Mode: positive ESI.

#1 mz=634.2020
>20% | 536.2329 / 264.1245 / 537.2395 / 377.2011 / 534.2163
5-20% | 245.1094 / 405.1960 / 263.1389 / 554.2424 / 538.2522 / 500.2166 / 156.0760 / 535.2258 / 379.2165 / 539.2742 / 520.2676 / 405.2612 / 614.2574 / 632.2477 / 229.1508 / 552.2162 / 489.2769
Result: Precursor loses SO3 to 554.2424. Fragments with one fitting formula: 156.0760 C6H10N3O2+. No formula scored well. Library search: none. Observed at 270 s.

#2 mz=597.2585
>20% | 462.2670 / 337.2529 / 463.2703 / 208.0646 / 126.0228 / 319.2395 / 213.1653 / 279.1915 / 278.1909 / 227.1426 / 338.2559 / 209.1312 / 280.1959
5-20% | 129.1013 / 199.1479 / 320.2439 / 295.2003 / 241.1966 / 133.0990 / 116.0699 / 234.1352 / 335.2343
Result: Fragments with one fitting formula: 116.0699 C5H10NO2+. No formula scored well. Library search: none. Observed at 279 s.

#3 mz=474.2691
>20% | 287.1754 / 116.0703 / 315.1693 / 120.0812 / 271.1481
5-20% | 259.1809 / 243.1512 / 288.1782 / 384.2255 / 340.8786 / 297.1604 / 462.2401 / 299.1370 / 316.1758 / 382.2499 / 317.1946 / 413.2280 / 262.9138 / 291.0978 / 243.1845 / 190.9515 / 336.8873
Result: Fragments with one fitting formula: 120.0812 C8H10N+, 116.0703 C5H10NO2+. Often a marker: 120.0812 (phenylalanine immonium); isomers are possible. No formula scored well. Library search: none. Observed at 351 s.

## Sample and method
Source: Mus musculus
Instrument: maXis
Treatment: HMO in drinking water
Treatment stage: Treatment
Material: feces
Method: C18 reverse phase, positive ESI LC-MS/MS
Time: day of treatment: d5
